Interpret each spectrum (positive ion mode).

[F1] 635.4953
strong (>30%): 145.0601 [C5H9N2O3+]
medium (5-30%): 393.2729 [C22H37N2O4+] 411.2833 [C22H39N2O5+] 116.0342 [C4H6NO3+] 95.0854 [C7H11+]
weak (<5%): 249.2201 [C17H29O+] 81.0700 184.0724 278.2473 494.3849 187.0704 109.1014 83.0857 123.1164
Call: Ion formula probably C37H67N2O6+. Observed at 22.0 min.
Structure candidates for C37H68N2O7 [M+H-H2O]+, most likely first: CC(C)CCCCCCCC=CCCC(=O)OC(CCCCCCCCCCCC(C)C)CC(=O)NCC(=O)NC(CO)C(=O)O (0.25); CCCCCCCC=CC(CCCCCCC(=O)NCC(=O)NC(CO)C(=O)O)OC(=O)CCCCCCCCCCCCCC (0.07); none of these (0.68)

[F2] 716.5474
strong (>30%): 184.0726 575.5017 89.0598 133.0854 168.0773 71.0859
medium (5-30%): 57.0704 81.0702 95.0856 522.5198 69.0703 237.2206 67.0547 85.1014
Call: By mass alone: 133.0854 C6H13O3+, 95.0856 C7H11+, 89.0598 C4H9O2+, 85.1014 C6H13+, 81.0702 C6H9+, 71.0859 C5H11+, 69.0703 C5H9+, 67.0547 C5H7+, 57.0704 C4H9+. Often a marker: 133.0854 (polyethylene glycol unit), 89.0598 (polyethylene glycol unit); isomers are possible. No formula scored well. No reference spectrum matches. Observed at 22.1 min.

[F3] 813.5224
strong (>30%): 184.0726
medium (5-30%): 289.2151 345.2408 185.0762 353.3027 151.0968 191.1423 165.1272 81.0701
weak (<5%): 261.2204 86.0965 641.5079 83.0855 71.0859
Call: By mass alone: 165.1272 C11H17O+, 81.0701 C6H9+. No formula scored well. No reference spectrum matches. Observed at 22.2 min.

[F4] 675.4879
strong (>30%): 675.4881 [C37H68N2NaO7+ precursor]
medium (5-30%): 588.4571 [C34H63NNaO5+ (loss of C3H5NO2)] 433.2656 [C22H38N2NaO5+] 657.4777 [C37H66N2NaO6+ (loss of H2O)] 184.0727 [C10H11NNaO+] 128.0314 [C3H7NNaO3+]
weak (<5%): 570.4467 [C34H61NNaO4+ (loss of C3H7NO3)] 534.4580 81.0700 [C6H9+] 542.4531 [C33H61NNaO3+ (loss of C4H7NO4)] 346.2340 [C19H33NNaO3+] 95.0855 [C7H11+] 613.4876 521.4206 [C32H57O5+ (loss of C5H11N2NaO2)]
Call: Tentatively CC(C)CCCCCCCC=CCCC(=O)OC(CCCCCCCCCCCC(C)C)CC(=O)NCC(=O)NC(CO)C(=O)O or a related isomer (C37H68N2O7, [M+Na]+). Observed at 22.3 min.
Structure candidates for C37H68N2O7 [M+Na]+, most likely first: CC(C)CCCCCCCC=CCCC(=O)OC(CCCCCCCCCCCC(C)C)CC(=O)NCC(=O)NC(CO)C(=O)O (0.23); CCCCCCC=CCCCCCCCC(=O)OC(CCCCCCCC)CCCCCCC(=O)NCC(=O)NC(CO)C(=O)O (0.09); CCCCCCCC=CC(CCCCCCC(=O)NCC(=O)NC(CO)C(=O)O)OC(=O)CCCCCCCCCCCCCC (0.07); CCCCCC=CCCCCCCCC(=O)OC(CCCCCCCC)CCCCCCCC(=O)NCC(=O)NC(CO)C(=O)O (0.04); none of these (0.57)

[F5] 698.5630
strong (>30%): 278.2463 [C18H32NO+] 543.4004 [C29H55N2O7+ (loss of C10H21N)] 306.2415 [C19H32NO2+] 164.0079 145.0600 [C5H9N2O3+] 106.0498 [C3H8NO3+] 249.2207 [C17H29O+] 120.9657 535.4664 [C29H63N2O6+ (loss of C10H13NO)] 557.4486 411.2847 [C22H39N2O5+] 393.2735
medium (5-30%): 296.2579 [C18H34NO2+] 95.0857 [C7H11+]
Call: Tentatively CCCCCCCCC=CCCCC(CCCCCCCC(=O)NCC(=O)NC(CO)C(=O)O)OC(=O)CCCCCCCCCCC or a related isomer (C39H72N2O7, [M+NH4]+). Class: Carboxylic acids and derivatives. This scan alone may not settle the call. Observed at 22.4 min.

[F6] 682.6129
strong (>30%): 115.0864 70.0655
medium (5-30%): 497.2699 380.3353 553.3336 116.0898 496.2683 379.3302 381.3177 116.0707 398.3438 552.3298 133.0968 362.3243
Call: By mass alone: 133.0968 C5H13N2O2+, 116.0707 C5H10NO2+, 115.0864 C5H11N2O+, 70.0655 C4H8N+. Often a marker: 70.0655 (proline immonium); isomers are possible. No formula scored well. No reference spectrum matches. Observed at 22.4 min.

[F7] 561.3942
strong (>30%): 561.3950 [C28H58NaO9+ precursor]
medium (5-30%): 95.0856 [C7H11+] 81.0701 [C6H9+] 83.0857 [C6H11+] 69.0703 [C5H9+] 121.1009 [C9H13+] 97.1012 [C7H13+] 67.0547 [C5H7+] 135.1163 [C10H15+] 109.1010 [C8H13+]
weak (<5%): 123.1160 [C9H15+] 111.1163 [C8H15+] 107.0855 [C8H11+] 55.0548 [C4H7+]
Call: Tentatively Octaethylene glycol monododecyl ether, CCCCCCCCCCCCOCCOCCOCCOCCOCCOCCOCCOCCO or a related isomer (C28H58O9, [M+Na]+). This ion alone may not settle the call. Observed at 22.4 min.

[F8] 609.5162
strong (>30%): 115.0864 [C5H11N2O+] 145.0601 [C5H9N2O3+] 497.2705
medium (5-30%): 70.0656 [C4H8N+] 496.2684 441.2083 440.2045 351.2987 [C21H39N2O2+] 116.0703 [C5H10NO2+] 237.2201 [C16H29O+] 349.2844 [C21H37N2O2+] 381.2688
weak (<5%): 363.3000 184.0720
Call: C36H69N2O5+; most likely C36H68N2O5 as [M+H]+. No structure assigned. Class: Carboxylic acids and derivatives. Observed at 22.4 min.
Structure candidates for C36H68N2O5 [M+H]+, most likely first: CCCCCC=CCCCCCCCC(=O)OC(CCCCCCCC)CCCCCCC(=O)NC(CCCN)C(=O)O (0.04); CCCCCCC=CCCCCCCCC(=O)OC(CCCCCCC)CCCCCCC(=O)NC(CCCN)C(=O)O (0.04); CC(C)CCCCCCCC=CCCC(=O)OC(CCCCCCCCCCC(C)C)CC(=O)NC(CCCN)C(=O)O (in silico) (0.03); none of these (0.89)

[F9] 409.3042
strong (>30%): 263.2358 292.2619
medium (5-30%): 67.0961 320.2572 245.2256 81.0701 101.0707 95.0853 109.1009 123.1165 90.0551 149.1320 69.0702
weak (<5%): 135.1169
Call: Tentative formulas, best first: C23H41N2O4+ (score 0.64, explains 87%). The first would be C23H40N2O4 as [M+H]+. Assuming C23H41N2O4+: fragments: 320.2572 C20H34NO2+, 292.2619 C19H34NO+, 263.2358 C18H31O+, 245.2256 C18H29+, 149.1320 C11H17+, 135.1169 C10H15+, 123.1165 C9H15+, 109.1009 C8H13+, 101.0707 C4H9N2O+, 95.0853 C7H11+, 90.0551 C3H8NO2+, 81.0701 C6H9+, 69.0702 C5H9+. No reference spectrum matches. Observed at 22.5 min.

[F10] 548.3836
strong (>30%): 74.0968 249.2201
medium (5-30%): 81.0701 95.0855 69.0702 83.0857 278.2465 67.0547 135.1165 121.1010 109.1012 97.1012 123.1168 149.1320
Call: By mass alone: 149.1320 C11H17+, 135.1165 C10H15+, 123.1168 C9H15+, 121.1010 C9H13+, 109.1012 C8H13+, 97.1012 C7H13+, 95.0855 C7H11+, 83.0857 C6H11+, 81.0701 C6H9+, 74.0968 C4H12N+, 69.0702 C5H9+, 67.0547 C5H7+. Tentative formulas, best first: C32H55NO4P+ (score 0.26, explains 94%). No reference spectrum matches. Observed at 22.5 min.

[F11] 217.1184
strong (>30%): 217.1196 [C10H13N6+ precursor] 175.0972 [C9H11N4+ (loss of CH2N2)] 60.0561 158.0705 [C9H8N3+ (loss of CH5N3)]
medium (5-30%): 173.0804 85.0510 71.0860 155.0698 57.0704 [C4H9+ (loss of C6H4N6)] 133.0758 [C8H9N2+ (loss of C2H4N4)] 111.0439 129.0699 67.8865
weak (<5%): 176.0922 [C8H10N5+ (loss of C2H3N)]
Call: Ion formula probably C10H13N6+. The call may need more than this one scan. Observed at 22.5 min.
Structure candidates for C10H12N6 [M+H]+, most likely first: 2-N-(4-methylphenyl)-1,3,5-triazine-2,4,6-triamine, Cc1ccc(Nc2nc(N)nc(N)n2)cc1 (0.07); 2-N-(3-methylphenyl)-1,3,5-triazine-2,4,6-triamine, Cc1cccc(Nc2nc(N)nc(N)n2)c1 (0.03); none of these (0.90)

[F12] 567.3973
strong (>30%): 145.0601 [C5H9N2O3+] 325.1744 [C16H25N2O5+]
medium (5-30%): 343.1851 [C16H27N2O6+] 297.1798 [C15H25N2O4+] 268.1528 [C14H22NO4+] 222.1479 [C13H20NO2+] 135.1163 [C10H15+] 307.1637 [C16H23N2O4+] 95.0854 [C7H11+] 69.0701 [C5H9+] 210.1483 [C12H20NO2+] 187.0702 [C7H11N2O4+]
weak (<5%): 455.1945 238.1411
Call: Ion formula probably C31H55N2O7+. Observed at 22.5 min.

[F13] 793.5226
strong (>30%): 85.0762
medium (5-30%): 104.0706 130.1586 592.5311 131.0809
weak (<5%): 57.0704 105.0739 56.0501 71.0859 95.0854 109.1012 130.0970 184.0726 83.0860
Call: By mass alone: 131.0809 C5H11N2O2+, 130.1586 C8H20N+, 104.0706 C4H10NO2+, 85.0762 C4H9N2+. No formula scored well. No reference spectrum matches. Observed at 22.7 min.

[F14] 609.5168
strong (>30%): 115.0864 [C5H11N2O+] 497.2707 70.0654 [C4H8N+]
medium (5-30%): 145.0601 [C5H9N2O3+] 496.2687 441.2086 440.2043 351.2995 [C21H39N2O2+] 116.0706 [C5H10NO2+] 349.2831 [C21H37N2O2+] 184.0732
weak (<5%): 553.3330 333.2891 [C21H37N2O+] 81.0701 [C6H9+]
Call: C36H69N2O5+; most likely C36H68N2O5 as [M+H]+. No structure assigned. Observed at 22.8 min.
Structure candidates for C36H68N2O5 [M+H]+, most likely first: CCCCCC=CCCCCCCCC(=O)OC(CCCCCCCC)CCCCCCC(=O)NC(CCCN)C(=O)O (0.04); CCCCCCC=CCCCCCCCC(=O)OC(CCCCCCC)CCCCCCC(=O)NC(CCCN)C(=O)O (0.04); CC(C)CCCCCCCC=CCCC(=O)OC(CCCCCCCCCCC(C)C)CC(=O)NC(CCCN)C(=O)O (in silico) (0.03); none of these (0.89)

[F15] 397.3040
strong (>30%): 233.2252 [C17H29+ (loss of C5H12N2O4)] 251.2359 [C17H31O+ (loss of C5H10N2O3)] 97.1012 [C7H13+] 308.2570 [C19H34NO2+ (loss of C3H7NO2)] 280.2624 [C18H34NO+ (loss of C4H7NO3)] 95.0856 [C7H11+] 81.0701 [C6H9+] 137.1319 [C10H17+] 83.0857 [C6H11+]
medium (5-30%): 111.1166 [C8H15+] 109.1010 [C8H13+] 135.1161 [C10H15+] 123.1165 [C9H15+] 101.0710 [C4H9N2O+]
Call: Ion formula probably C22H41N2O4+. Observed at 22.8 min.

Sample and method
Organism: Lutibacter flavus
Acquired on: Q Exactive Plus
Preparation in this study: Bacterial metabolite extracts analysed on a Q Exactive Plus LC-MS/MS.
Setting: Wadden Sea isolate
Material: bacterial metabolite extract
Data set: microbeMASST submission MPI Bremen
